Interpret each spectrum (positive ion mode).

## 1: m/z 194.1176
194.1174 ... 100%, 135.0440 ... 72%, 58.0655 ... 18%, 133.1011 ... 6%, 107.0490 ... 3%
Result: [M]+ of C11H16NO2; best candidate, uncertain: (4-carboxyphenyl)methyl-trimethylazanium, C[N+](C)(C)Cc1ccc(C(=O)O)cc1. Elutes at 2.7 min.
Ranked candidates for C11H16NO2 [M]+: (4-carboxyphenyl)methyl-trimethylazanium, C[N+](C)(C)Cc1ccc(C(=O)O)cc1 0.57; (3-carboxyphenyl)methyl-trimethylazanium, C[N+](C)(C)Cc1cccc(C(=O)O)c1 0.06; none of these 0.37
Fragment ions: 58.0655 = C3H8N+ loss of C8H8O2; 107.0490 = C7H7O+ loss of C4H9NO; 133.1011 = C10H13+ loss of CH3NO2; 135.0440 = C8H7O2+ loss of C3H9N; 194.1174 = C11H16NO2+ precursor

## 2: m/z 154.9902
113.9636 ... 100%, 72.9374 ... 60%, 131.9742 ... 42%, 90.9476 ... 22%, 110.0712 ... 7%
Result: Reads as inorganic or metal-containing ion. Elutes at 2.8 min.

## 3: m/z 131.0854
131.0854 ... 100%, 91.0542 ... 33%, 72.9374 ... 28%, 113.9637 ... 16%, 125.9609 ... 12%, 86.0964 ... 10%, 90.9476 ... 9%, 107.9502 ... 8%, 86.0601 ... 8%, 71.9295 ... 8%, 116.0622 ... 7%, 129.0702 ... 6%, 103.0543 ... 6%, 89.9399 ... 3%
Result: Losses from the precursor: C2H4 to 103.0543. Fragments with one fitting formula: 129.0702 C10H9+, 103.0543 C8H7+, 91.0542 C7H7+. Often a marker: 91.0542 (benzyl or tropylium); isomers are possible. Formula: undetermined. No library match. Elutes at 2.8 min.

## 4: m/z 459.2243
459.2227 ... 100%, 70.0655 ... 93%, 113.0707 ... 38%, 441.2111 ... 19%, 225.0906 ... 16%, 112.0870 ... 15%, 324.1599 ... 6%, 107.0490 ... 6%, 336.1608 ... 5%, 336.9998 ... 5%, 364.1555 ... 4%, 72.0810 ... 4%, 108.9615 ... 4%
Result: Fragments with one fitting formula: 113.0707 C5H9N2O+, 112.0870 C5H10N3+, 107.0490 C7H7O+, 70.0655 C4H8N+. Often a marker: 70.0655 (proline immonium); isomers are possible. Ranked ion formulas (unconfirmed): C23H31N4O6+ 0.31. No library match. Elutes at 2.7 min.

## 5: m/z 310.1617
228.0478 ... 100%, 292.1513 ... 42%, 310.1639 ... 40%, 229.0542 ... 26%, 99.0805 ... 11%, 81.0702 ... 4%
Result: Losses from the precursor: H2O to 292.1513. Fragments with one fitting formula: 99.0805 C6H11O+. Formula: undetermined. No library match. Elutes at 3.1 min.

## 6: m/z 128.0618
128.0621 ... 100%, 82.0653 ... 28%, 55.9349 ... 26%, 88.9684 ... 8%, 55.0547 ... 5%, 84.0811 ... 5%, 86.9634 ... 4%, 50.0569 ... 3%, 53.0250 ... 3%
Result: Reads as inorganic or metal-containing ion. A better scan would help confirm this. Elutes at 2.8 min.

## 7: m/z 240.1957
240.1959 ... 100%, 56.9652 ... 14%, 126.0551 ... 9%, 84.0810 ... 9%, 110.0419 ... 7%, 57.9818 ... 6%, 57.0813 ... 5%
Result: Best ion formula, uncertain: C14H26NO2+. A better scan would help confirm this. Elutes at 2.7 min.

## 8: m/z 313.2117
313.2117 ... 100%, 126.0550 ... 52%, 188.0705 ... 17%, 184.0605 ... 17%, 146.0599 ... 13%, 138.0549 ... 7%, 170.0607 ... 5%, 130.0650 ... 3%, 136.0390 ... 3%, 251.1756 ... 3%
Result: Fragments with one fitting formula: 138.0549 C7H8NO2+, 126.0550 C6H8NO2+. Formula: undetermined. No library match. Elutes at 2.7 min.

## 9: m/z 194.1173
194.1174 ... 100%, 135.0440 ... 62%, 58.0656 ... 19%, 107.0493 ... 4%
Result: [M]+ of C11H16NO2; best candidate, uncertain: (4-carboxyphenyl)methyl-trimethylazanium, C[N+](C)(C)Cc1ccc(C(=O)O)cc1. Elutes at 3.2 min.
Ranked candidates for C11H16NO2 [M]+: (4-carboxyphenyl)methyl-trimethylazanium, C[N+](C)(C)Cc1ccc(C(=O)O)cc1 0.58; (3-carboxyphenyl)methyl-trimethylazanium, C[N+](C)(C)Cc1cccc(C(=O)O)c1 0.06; none of these 0.36
Fragment ions: 58.0656 = C3H8N+ loss of C8H8O2; 107.0493 = C7H7O+ loss of C4H9NO; 135.0440 = C8H7O2+ loss of C3H9N; 194.1174 = C11H16NO2+ precursor

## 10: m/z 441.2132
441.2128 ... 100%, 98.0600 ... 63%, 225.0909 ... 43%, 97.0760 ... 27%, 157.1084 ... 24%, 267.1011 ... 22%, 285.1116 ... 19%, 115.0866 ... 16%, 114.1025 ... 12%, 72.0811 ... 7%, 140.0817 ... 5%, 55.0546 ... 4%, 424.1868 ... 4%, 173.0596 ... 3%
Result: Likely formula C23H28N4O5 ([M+H]+, ion C23H29N4O5+). Elutes at 3.1 min.
Ranked candidates for C23H28N4O5 [M+H]+: N=C(N)NCCCCNC(=O)C1c2cc(CCC(=O)O)ccc2OC1c1ccc(O)cc1 (in silico) 0.13; N=C(N)NCCCCNC(=O)C1C(c2ccc(O)cc2)C(C(=O)O)C1c1ccc(O)cc1 (in silico) 0.03; none of these 0.84
Fragment ions: 55.0546 = C4H7+; 72.0811 = C4H10N+; 97.0760 = C5H9N2+; 98.0600 = C5H8NO+; 114.1025 = C5H12N3+; 115.0866 = C5H11N2O+; 140.0817 = C6H10N3O+; 157.1084 = C6H13N4O+; 173.0596 = C11H9O2+; 225.0909 = C15H13O2+; 267.1011 = C17H15O3+ loss of C6H14N4O2; 285.1116 = C17H17O4+ loss of C6H12N4O; 424.1868 = C23H26N3O5+ loss of NH3; 441.2128 = C23H29N4O5+ precursor

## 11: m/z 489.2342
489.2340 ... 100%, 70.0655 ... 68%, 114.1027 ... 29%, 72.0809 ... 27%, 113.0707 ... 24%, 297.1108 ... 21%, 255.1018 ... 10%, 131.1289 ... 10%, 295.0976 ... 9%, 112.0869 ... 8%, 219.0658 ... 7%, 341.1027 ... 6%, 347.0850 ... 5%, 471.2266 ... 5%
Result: Best ion formula, uncertain: C24H33N4O7+. A better scan would help confirm this. Elutes at 2.8 min.
Fragment ions: 70.0655 = C4H8N+; 72.0809 = C4H10N+; 112.0869 = C5H10N3+; 113.0707 = C5H9N2O+; 114.1027 = C5H12N3+; 131.1289 = C5H15N4+; 255.1018 = C16H15O3+; 295.0976 = C18H15O4+ loss of C6H18N4O3; 341.1027 = C19H17O6+ loss of C5H16N4O; 489.2340 = C24H33N4O7+ precursor

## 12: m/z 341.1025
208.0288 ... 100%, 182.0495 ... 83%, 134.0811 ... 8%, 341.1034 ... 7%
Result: Best ion formula, uncertain: C19H17O6+. A better scan would help confirm this. Elutes at 2.9 min.

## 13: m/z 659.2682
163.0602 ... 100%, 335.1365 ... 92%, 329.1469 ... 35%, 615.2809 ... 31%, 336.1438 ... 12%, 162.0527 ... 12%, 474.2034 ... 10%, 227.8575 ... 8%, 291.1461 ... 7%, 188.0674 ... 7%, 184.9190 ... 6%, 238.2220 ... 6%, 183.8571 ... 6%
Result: Best ion formula, uncertain: C33H40N4NaO9+. Class: Tetrapyrroles and derivatives. Elutes at 3.1 min.
Fragment ions: 162.0527 = C7H9NNaO2+; 163.0602 = C6H11O5+; 336.1438 = C17H22NO6+; 615.2809 = C32H40N4NaO7+ loss of CO2

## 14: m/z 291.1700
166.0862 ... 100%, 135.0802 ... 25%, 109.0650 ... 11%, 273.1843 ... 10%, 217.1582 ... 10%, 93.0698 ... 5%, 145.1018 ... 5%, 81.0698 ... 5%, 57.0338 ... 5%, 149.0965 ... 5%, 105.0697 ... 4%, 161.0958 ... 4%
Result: Best ion formula, uncertain: C16H23N2O3+. Elutes at 3.0 min.
Fragment ions: 57.0338 = C3H5O+; 81.0698 = C6H9+; 93.0698 = C7H9+ loss of C9H14N2O3; 105.0697 = C8H9+ loss of C8H14N2O3; 109.0650 = C7H9O+ loss of C9H14N2O2; 135.0802 = C9H11O+ loss of C7H12N2O2; 145.1018 = C11H13+ loss of C5H10N2O3; 149.0965 = C10H13O+ loss of C6H10N2O2; 161.0958 = C11H13O+ loss of C5H10N2O2; 166.0862 = C9H12NO2+ loss of C7H11NO; 217.1582 = C15H21O+ loss of CH2N2O2

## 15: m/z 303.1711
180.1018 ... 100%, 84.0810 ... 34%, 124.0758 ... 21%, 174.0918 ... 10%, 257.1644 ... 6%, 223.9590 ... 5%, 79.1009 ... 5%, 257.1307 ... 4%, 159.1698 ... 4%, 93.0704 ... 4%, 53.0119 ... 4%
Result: Best ion formula, uncertain: C17H23N2O3+. Elutes at 3.1 min.
Fragment ions: 84.0810 = C5H10N+; 93.0704 = C7H9+; 124.0758 = C7H10NO+ loss of C10H13NO2; 174.0918 = C11H12NO+ loss of C6H11NO2; 180.1018 = C10H14NO2+ loss of C7H9NO; 257.1644 = C16H21N2O+ loss of CH2O2

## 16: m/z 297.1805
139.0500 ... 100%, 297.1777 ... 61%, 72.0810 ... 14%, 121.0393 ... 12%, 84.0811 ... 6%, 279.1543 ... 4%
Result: Ranked ion formulas (unconfirmed): C15H25N2O4+ 0.90. The first would be C15H24N2O4 as [M+H]+. Under C15H25N2O4+: peaks explained: 139.0500 C6H7N2O2+, 121.0393 C6H5N2O+, 84.0811 C5H10N+, 72.0810 C4H10N+. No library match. Elutes at 2.8 min.

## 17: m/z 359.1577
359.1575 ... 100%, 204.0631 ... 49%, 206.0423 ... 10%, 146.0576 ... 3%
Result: Best ion formula, uncertain: C17H24N2NaO5+. Elutes at 3.2 min.
Fragment ions: 146.0576 = C7H9NNaO+; 204.0631 = C9H11NNaO3+ loss of C8H13NO2; 206.0423 = C8H9NNaO4+ loss of C9H15NO; 359.1575 = C17H24N2NaO5+ precursor

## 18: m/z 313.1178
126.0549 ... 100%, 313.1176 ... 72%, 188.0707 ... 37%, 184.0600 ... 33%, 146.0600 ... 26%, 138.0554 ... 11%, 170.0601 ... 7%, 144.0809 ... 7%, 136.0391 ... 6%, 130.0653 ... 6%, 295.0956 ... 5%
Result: [M+H]+ of C17H16N2O4; best candidate, uncertain: Calipyridone C, Cc1cc(O)cc(=O)n1C(Cc1c[nH]c2ccccc12)C(=O)O. Elutes at 2.7 min.
Ranked candidates for C17H16N2O4 [M+H]+: Calipyridone C, Cc1cc(O)cc(=O)n1C(Cc1c[nH]c2ccccc12)C(=O)O 0.52; none of these 0.48
Fragment ions: 126.0549 = C6H8NO2+ loss of C11H9NO2; 130.0653 = C9H8N+ loss of C8H9NO4; 136.0391 = C7H6NO2+ loss of C10H11NO2; 138.0554 = C7H8NO2+ loss of C10H9NO2; 144.0809 = C10H10N+ loss of C7H7NO4; 146.0600 = C9H8NO+ loss of C8H9NO3; 170.0601 = C11H8NO+ loss of C6H9NO3; 184.0600 = C8H10NO4+ loss of C9H7N; 188.0707 = C11H10NO2+ loss of C6H7NO2; 313.1176 = C17H17N2O4+ precursor

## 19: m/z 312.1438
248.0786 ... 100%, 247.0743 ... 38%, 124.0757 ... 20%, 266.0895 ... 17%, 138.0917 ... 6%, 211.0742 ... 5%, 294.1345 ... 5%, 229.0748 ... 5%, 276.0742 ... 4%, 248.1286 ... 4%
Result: Composition C15H22NO6+; not identified further. A better scan would help confirm this. Much of the strong signal is not assigned to this ion. Elutes at 3.2 min.

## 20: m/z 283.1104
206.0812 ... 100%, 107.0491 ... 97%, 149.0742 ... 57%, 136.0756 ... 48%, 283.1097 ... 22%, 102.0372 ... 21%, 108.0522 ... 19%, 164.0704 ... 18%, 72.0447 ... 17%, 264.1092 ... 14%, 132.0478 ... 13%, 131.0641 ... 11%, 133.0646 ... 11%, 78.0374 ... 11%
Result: Likely formula C13H18N2O3S ([M+H]+, ion C13H19N2O3S+). A better scan would help confirm this. Elutes at 3.2 min.
Ranked candidates for C13H18N2O3S [M+H]+: O=C(CCN=C(O)Cc1ccc(O)cc1)NCCS (in silico) 0.10; none of these 0.90
Fragment ions: 72.0447 = C3H6NO+; 78.0374 = C2H8NS+; 102.0372 = C4H8NS+ loss of C9H11NO3; 107.0491 = C7H7O+ loss of C6H12N2O2S; 131.0641 = C5H11N2S+ loss of C8H8O3; 132.0478 = C5H10NOS+ loss of C8H9NO2; 133.0646 = C9H9O+ loss of C4H10N2O2S; 136.0756 = C8H10NO+ loss of C5H9NO2S; 149.0742 = C5H13N2OS+ loss of C8H6O2; 164.0704 = C9H10NO2+ loss of C4H9NOS; 206.0812 = C11H12NO3+ loss of C2H7NS; 283.1097 = C13H19N2O3S+ precursor

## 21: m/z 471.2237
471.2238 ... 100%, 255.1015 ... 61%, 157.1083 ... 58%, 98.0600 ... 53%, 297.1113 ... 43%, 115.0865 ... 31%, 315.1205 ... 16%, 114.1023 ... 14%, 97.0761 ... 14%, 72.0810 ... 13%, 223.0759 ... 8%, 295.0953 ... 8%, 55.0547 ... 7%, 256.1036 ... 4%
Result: Best ion formula, uncertain: C24H31N4O6+. This ion alone may not settle the call. Elutes at 3.0 min.
Fragment ions: 55.0547 = C4H7+; 72.0810 = C4H10N+; 97.0761 = C5H9N2+; 98.0600 = C5H8NO+; 114.1023 = C5H12N3+; 115.0865 = C5H11N2O+; 157.1083 = C6H13N4O+; 223.0759 = C15H11O2+; 255.1015 = C16H15O3+; 297.1113 = C18H17O4+ loss of C6H14N4O2; 315.1205 = C16H17N3O4+•; 471.2238 = C24H31N4O6+ precursor

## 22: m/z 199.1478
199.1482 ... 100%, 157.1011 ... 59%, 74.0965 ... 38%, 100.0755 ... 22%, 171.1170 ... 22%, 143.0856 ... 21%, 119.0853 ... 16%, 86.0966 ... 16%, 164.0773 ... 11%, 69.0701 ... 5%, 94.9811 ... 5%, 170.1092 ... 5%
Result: Losses from the precursor: C2H4 to 171.1170, C3H6 to 157.1011, C4H8 to 143.0856. Fragments with one fitting formula: 171.1170 C13H15+, 157.1011 C12H13+, 143.0856 C11H11+, 119.0853 C9H11+, 69.0701 C5H9+. Formula: undetermined. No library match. Elutes at 2.6 min.

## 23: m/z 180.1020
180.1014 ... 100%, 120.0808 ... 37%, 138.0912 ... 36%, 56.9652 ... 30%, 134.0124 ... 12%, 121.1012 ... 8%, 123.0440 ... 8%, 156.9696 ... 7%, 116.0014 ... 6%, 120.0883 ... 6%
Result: Likely formula C10H13NO2 ([M+H]+, ion C10H14NO2+). A better scan would help confirm this. Elutes at 2.9 min.
Ranked candidates for C10H13NO2 [M+H]+: (3,4,6-trimethyl-2-pyridinyl) acetate, CC(=O)Oc1nc(C)cc(C)c1C 0.08; 2-(2H-azepin-5-yl)ethyl acetate, CC(=O)OCCC1=CC=NCC=C1 0.03; 1-methanimidoyl-4-methylbicyclo[2.2.2]octane-2,6-dione, CC12CCC(C=N)(C(=O)C1)C(=O)C2 0.03; none of these 0.86
Fragment ions: 120.0808 = C8H10N+ loss of C2H4O2; 121.1012 = C9H13+ loss of CHNO2; 123.0440 = C7H7O2+ loss of C3H7N; 138.0912 = C8H12NO+ loss of C2H2O; 180.1014 = C10H14NO2+ precursor

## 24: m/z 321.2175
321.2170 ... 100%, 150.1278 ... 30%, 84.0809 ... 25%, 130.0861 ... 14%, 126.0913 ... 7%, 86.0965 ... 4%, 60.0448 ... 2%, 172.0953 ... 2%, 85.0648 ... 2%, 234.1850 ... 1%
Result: Ranked ion formulas (unconfirmed): C18H29N2O3+ 0.74. The first would be C18H28N2O3 as [M+H]+. Under C18H29N2O3+: assigned ions: 234.1850 C15H24NO+, 150.1278 C10H16N+, 130.0861 C6H12NO2+, 126.0913 C7H12NO+, 86.0965 C5H12N+, 85.0648 C5H9O+, 84.0809 C5H10N+, 60.0448 C2H6NO+. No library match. Elutes at 2.7 min.

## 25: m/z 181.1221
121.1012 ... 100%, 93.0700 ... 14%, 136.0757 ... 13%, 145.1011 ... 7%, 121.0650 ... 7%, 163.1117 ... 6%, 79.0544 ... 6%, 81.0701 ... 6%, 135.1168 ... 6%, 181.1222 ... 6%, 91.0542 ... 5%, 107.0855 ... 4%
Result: Likely formula C11H16O2 ([M+H]+, ion C11H17O2+). Elutes at 2.7 min.
Fragment ions: 79.0544 = C6H7+ loss of C5H10O2; 81.0701 = C6H9+ loss of C5H8O2; 91.0542 = C7H7+ loss of C4H10O2; 93.0700 = C7H9+ loss of C4H8O2; 107.0855 = C8H11+ loss of C3H6O2; 121.0650 = C8H9O+ loss of C3H8O; 121.1012 = C9H13+ loss of C2H4O2; 135.1168 = C10H15+ loss of CH2O2; 145.1011 = C11H13+ loss of 2 H2O; 163.1117 = C11H15O+ loss of H2O; 181.1222 = C11H17O2+ precursor

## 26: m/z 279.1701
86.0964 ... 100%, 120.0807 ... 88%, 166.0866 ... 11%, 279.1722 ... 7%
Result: Likely H-Leu-Phe-OH, CC(C)CC(N)C(=O)NC(Cc1ccccc1)C(=O)O or a close isomer (C15H22N2O3, [M+H]+). Class: Carboxylic acids and derivatives. Elutes at 2.7 min.
Ranked candidates for C15H22N2O3 [M+H]+: H-Leu-Phe-OH, CC(C)CC(N)C(=O)NC(Cc1ccccc1)C(=O)O 0.46; H-Ile-Phe, CCC(C)C(N)C(=O)NC(Cc1ccccc1)C(=O)O 0.06; none of these 0.48
Fragment ions: 86.0964 = C5H12N+ loss of C10H11NO3; 120.0807 = C8H10N+ loss of C7H13NO3; 166.0866 = C9H12NO2+ loss of C6H11NO; 279.1722 = C15H23N2O3+ precursor

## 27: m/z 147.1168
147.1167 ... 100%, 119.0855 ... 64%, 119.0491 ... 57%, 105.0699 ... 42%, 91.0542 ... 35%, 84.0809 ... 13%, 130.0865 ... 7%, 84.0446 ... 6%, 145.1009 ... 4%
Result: Losses from the precursor: C2H4 to 119.0855, C3H6 to 105.0699, C4H8 to 91.0542. Fragments with one fitting formula: 145.1009 C11H13+, 119.0855 C9H11+, 105.0699 C8H9+, 91.0542 C7H7+. Often a marker: 91.0542 (benzyl or tropylium); isomers are possible. Formula: undetermined. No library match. Elutes at 2.6 min.

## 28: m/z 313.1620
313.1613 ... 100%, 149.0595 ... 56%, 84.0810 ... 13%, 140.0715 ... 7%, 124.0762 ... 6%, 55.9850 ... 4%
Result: Fragments with one fitting formula: 124.0762 C7H10NO+, 84.0810 C5H10N+. Often a marker: 84.0810 (lysine or pipecolate immonium); isomers are possible. Formula: undetermined. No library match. Elutes at 3.2 min.

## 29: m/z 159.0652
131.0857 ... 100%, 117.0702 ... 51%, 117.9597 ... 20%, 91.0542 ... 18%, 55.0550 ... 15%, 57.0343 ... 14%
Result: Fragments with one fitting formula: 91.0542 C7H7+, 55.0550 C4H7+. Often a marker: 91.0542 (benzyl or tropylium); isomers are possible. Formula: undetermined. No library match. Elutes at 3.0 min.

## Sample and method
Sample origin: Mus musculus
Acquired on: Q Exactive
Treatment: vehicle (borate-buffered saline)
Strain: C57BL/6N
Method: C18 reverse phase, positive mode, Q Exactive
Social defeat: SD
Material: feces
Setting: normal light:dark cycle
Time: day 62
Latitude and longitude as deposited: 40.10 N, 107.25 W
Study: ONR Primary - Stool
